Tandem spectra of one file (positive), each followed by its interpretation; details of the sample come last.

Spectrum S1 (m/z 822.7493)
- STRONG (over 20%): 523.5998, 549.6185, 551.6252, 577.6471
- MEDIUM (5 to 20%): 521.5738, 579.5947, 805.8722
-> The ion is C51H100NO6+. A better scan would help confirm this. It comes off at 70.4 min.

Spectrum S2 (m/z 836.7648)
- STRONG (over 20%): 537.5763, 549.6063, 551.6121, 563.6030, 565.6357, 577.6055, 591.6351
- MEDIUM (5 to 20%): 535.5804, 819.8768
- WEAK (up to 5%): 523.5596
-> The ion is C52H102NO6+. A better scan would help confirm this. It comes off at 70.4 min.

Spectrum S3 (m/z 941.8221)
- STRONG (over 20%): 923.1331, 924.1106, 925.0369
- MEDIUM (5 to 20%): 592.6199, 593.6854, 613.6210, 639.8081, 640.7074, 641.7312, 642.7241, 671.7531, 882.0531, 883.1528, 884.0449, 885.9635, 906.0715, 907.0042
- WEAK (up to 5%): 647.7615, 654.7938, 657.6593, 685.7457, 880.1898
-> Best ion formula, uncertain: C59H109N2O6+. This ion alone may not settle the call. Some main peaks are unassigned, so the spectrum may be mixed. It comes off at 70.4 min.

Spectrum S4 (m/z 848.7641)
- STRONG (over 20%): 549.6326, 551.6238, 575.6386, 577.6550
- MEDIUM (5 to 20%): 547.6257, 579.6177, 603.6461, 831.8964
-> The ion is C53H102NO6+. A better scan would help confirm this. It comes off at 70.4 min.
Peak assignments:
549.6326 C39H81+
603.6461 C42H83O+

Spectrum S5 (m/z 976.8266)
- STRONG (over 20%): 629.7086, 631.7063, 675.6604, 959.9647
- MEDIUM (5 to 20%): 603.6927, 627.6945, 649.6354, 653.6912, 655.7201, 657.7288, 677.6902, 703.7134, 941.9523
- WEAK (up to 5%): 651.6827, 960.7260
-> Best ion formula, uncertain: C63H110NO6+. It comes off at 70.5 min.

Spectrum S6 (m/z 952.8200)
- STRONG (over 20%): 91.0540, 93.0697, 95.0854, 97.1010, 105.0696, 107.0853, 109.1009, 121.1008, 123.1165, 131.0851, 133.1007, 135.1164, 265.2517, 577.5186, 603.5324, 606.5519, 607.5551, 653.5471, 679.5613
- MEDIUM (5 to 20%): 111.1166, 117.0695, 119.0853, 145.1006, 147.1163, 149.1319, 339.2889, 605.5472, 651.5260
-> Low-mass fragments fit 149.1319 C11H17+, 147.1163 C11H15+, 145.1006 C11H13+, 135.1164 C10H15+, 133.1007 C10H13+, 131.0851 C10H11+, 123.1165 C9H15+, 121.1008 C9H13+, 119.0853 C9H11+, 117.0695 C9H9+, 111.1166 C8H15+, 109.1009 C8H13+, 107.0853 C8H11+, 105.0696 C8H9+, 97.1010 C7H13+, 95.0854 C7H11+, 93.0697 C7H9+, 91.0540 C7H7+. Possible markers: 91.0540 (benzyl or tropylium). No confident formula. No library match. It comes off at 70.6 min.

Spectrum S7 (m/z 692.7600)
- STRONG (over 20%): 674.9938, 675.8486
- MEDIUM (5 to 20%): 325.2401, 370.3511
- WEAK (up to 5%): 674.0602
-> Reads as inorganic or metal-containing ion. A better scan would help confirm this. It comes off at 70.7 min.

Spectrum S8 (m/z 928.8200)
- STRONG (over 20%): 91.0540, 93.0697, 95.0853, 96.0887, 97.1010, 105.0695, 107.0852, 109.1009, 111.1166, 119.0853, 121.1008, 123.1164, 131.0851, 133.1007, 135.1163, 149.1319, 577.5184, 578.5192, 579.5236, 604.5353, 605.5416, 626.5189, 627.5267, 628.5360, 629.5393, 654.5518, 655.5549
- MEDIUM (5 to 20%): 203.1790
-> Low-mass fragments fit 149.1319 C11H17+, 135.1163 C10H15+, 133.1007 C10H13+, 131.0851 C10H11+, 123.1164 C9H15+, 121.1008 C9H13+, 119.0853 C9H11+, 111.1166 C8H15+, 109.1009 C8H13+, 107.0852 C8H11+, 105.0695 C8H9+, 97.1010 C7H13+, 95.0853 C7H11+, 93.0697 C7H9+, 91.0540 C7H7+. Possible markers: 91.0540 (benzyl or tropylium). No confident formula. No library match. It comes off at 70.7 min.

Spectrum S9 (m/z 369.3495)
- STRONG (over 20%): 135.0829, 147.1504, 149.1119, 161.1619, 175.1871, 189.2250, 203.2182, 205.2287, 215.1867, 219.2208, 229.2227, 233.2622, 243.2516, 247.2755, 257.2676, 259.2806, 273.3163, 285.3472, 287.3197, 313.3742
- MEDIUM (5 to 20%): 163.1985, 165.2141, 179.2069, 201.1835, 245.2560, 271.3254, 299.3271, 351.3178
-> The ion is C27H45+. A better scan would help confirm this. Some main peaks are unassigned, so the spectrum may be mixed. It comes off at 70.7 min.

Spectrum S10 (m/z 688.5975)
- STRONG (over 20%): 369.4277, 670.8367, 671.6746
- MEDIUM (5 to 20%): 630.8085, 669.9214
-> Best ion formula, uncertain: C47H78NO2+. A better scan would help confirm this. Some main peaks are unassigned, so the spectrum may be mixed. It comes off at 70.7 min.

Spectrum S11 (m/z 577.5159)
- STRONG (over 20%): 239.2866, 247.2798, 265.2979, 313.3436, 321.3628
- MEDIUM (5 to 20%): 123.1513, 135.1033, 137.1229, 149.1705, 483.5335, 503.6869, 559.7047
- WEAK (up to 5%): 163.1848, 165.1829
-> The ion is C37H69O4+. A better scan would help confirm this. It comes off at 70.9 min.

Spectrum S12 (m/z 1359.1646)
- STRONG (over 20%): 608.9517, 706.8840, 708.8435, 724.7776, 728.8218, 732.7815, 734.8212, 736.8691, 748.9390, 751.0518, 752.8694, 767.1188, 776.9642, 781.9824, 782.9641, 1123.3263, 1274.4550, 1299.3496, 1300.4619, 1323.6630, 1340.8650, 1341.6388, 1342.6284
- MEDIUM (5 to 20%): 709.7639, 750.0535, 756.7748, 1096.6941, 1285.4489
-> Best ion formula, uncertain: C94H152NO4+. This ion alone may not settle the call. It comes off at 70.9 min.

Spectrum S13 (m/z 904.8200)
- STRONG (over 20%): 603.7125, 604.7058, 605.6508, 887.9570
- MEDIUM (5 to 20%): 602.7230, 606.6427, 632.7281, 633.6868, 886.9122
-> Best ion formula, uncertain: C57H108NO6+. The selected precursor is its M+2 isotope peak. It comes off at 70.9 min.

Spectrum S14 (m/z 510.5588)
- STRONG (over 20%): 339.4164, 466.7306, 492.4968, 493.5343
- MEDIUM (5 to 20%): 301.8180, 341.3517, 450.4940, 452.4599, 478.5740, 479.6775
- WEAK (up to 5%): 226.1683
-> The ion is C34H72NO+. A better scan would help confirm this. It comes off at 71.0 min.

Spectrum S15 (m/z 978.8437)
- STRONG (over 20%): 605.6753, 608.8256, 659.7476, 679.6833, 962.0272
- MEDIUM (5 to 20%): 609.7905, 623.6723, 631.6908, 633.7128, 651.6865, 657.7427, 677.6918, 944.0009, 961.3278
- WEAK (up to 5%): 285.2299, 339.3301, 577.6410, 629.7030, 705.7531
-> Best ion formula, uncertain: C63H112NO6+. A better scan would help confirm this. It comes off at 71.1 min.

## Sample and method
Species: Homo sapiens
Acquired on: LTQ Orbitrap Velos
Sample metadata: method: lipidomics LC-MS/MS, HSST3 column, positive mode; time: 36 h; treatment: icMERS-CoV infection; material: primary lung fibroblasts
Project: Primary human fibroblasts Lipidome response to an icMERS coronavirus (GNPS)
